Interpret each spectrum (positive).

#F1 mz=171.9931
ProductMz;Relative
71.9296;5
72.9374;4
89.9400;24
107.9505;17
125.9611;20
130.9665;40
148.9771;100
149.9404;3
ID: Reads as inorganic or metal-containing ion. Estimated probability 0.80. Retention time: 39 s.

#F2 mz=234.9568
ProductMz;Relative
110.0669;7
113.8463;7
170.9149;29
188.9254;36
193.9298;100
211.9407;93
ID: Reads as inorganic or metal-containing ion. Estimated probability 0.80. Retention time: 58 s.

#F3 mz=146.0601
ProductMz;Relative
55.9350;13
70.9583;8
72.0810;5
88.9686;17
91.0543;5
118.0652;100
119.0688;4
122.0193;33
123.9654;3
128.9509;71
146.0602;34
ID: The ion is C9H8NO+. Retention time: 53 s.

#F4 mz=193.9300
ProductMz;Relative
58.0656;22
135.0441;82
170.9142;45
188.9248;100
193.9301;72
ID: Reads as inorganic or metal-containing ion. This scan alone may not settle the call. Estimated probability 0.78. Retention time: 28 s.

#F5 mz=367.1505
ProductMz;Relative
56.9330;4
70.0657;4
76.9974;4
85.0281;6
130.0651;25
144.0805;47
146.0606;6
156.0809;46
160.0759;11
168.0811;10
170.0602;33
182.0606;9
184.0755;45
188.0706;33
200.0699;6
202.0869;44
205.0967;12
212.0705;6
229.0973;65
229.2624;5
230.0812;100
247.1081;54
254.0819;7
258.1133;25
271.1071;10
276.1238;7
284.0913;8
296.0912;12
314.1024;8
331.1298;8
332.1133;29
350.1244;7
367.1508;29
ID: Neutral losses: H2O + NH3 to 332.1133, C6H10O5 to 205.0967. Formula candidates: C17H23N2O7+ (score 0.87, explains 81%). Top candidate: [M+H]+ of C17H22N2O7. Assuming C17H23N2O7+: fragments: 350.1244 C17H20NO7+, 332.1133 C17H18NO6+, 331.1298 C17H19N2O5+, 314.1024 C17H16NO5+, 284.0913 C16H14NO4+, 276.1238 C15H18NO4+, 258.1133 C15H16NO3+, 254.0819 C15H12NO3+, 247.1081 C13H15N2O3+, 230.0812 C13H12NO3+, 229.0973 C13H13N2O2+, 205.0967 C11H13N2O2+, 202.0869 C12H12NO2+, 188.0706 C11H10NO2+, 184.0755 C12H10NO+, 182.0606 C12H8NO+, 170.0602 C11H8NO+, 168.0811 C12H10N+, 160.0759 C10H10NO+, 156.0809 C11H10N+, 146.0606 C9H8NO+, 144.0805 C10H10N+, 130.0651 C9H8N+, 85.0281 C4H5O2+. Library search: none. Retention time: 28 s.

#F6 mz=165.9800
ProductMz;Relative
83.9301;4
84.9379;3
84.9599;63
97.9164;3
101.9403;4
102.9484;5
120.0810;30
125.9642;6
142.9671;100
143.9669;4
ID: Reads as inorganic or metal-containing ion. Estimated probability 0.80. Retention time: 45 s.

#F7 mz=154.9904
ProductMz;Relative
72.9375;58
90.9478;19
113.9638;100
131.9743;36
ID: Reads as inorganic or metal-containing ion. Estimated probability 0.80. Retention time: 36 s.

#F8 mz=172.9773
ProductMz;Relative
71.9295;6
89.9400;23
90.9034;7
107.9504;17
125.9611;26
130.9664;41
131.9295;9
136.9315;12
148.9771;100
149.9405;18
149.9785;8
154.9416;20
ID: Reads as inorganic or metal-containing ion. Estimated probability 0.80. Retention time: 30 s.

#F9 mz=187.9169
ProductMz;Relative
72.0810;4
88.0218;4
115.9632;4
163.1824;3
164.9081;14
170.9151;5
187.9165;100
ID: Reads as inorganic or metal-containing ion. This scan alone may not settle the call. Estimated probability 0.78. Retention time: 27 s.

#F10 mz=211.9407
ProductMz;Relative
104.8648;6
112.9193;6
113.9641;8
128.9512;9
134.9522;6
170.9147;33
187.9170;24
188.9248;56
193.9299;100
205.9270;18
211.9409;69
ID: Reads as inorganic or metal-containing ion. Estimated probability 0.80. Retention time: 59 s.

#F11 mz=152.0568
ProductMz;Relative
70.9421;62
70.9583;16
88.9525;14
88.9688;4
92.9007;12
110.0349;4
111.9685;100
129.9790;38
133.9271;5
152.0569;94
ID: Reads as inorganic or metal-containing ion. Estimated probability 0.80. Retention time: 53 s.

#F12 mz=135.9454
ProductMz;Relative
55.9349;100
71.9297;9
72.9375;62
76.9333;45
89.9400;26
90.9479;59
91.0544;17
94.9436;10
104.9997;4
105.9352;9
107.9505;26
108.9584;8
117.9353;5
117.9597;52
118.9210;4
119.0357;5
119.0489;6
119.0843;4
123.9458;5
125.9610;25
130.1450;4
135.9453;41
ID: Reads as inorganic or metal-containing ion. Estimated probability 0.80. Retention time: 39 s.

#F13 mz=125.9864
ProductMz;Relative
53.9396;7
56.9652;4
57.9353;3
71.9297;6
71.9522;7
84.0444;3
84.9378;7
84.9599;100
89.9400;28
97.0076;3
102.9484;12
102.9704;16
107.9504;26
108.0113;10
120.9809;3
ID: Reads as inorganic or metal-containing ion. Estimated probability 0.80. Retention time: 34 s.

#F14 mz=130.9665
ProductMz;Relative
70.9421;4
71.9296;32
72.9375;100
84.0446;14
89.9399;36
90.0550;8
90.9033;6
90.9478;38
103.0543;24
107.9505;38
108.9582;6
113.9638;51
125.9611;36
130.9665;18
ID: Reads as inorganic or metal-containing ion. Estimated probability 0.80. Retention time: 33 s.

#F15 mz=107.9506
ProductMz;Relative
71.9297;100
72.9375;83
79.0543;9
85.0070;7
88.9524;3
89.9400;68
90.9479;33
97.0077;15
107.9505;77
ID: Reads as inorganic or metal-containing ion. Estimated probability 0.80. Retention time: 36 s.

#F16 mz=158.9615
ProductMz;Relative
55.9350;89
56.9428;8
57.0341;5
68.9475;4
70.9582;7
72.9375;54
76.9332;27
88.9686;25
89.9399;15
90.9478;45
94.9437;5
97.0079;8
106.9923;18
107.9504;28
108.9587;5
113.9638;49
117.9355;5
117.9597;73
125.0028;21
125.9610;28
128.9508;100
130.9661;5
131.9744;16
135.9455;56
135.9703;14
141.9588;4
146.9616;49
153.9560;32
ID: Reads as inorganic or metal-containing ion. Estimated probability 0.80. Retention time: 39 s.

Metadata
Sample origin: Mus musculus
Acquired on: Q Exactive
Preparation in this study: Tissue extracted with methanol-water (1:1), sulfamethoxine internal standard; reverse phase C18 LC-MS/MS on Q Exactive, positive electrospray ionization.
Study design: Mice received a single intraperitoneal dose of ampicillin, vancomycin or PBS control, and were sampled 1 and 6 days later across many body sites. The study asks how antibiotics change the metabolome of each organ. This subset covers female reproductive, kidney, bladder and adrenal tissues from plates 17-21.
Sex: female
Method: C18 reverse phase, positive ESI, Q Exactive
Extract: methanol-water (1:1)
Material: uterus
Project: ABX 3D Mouse Plates 17-21
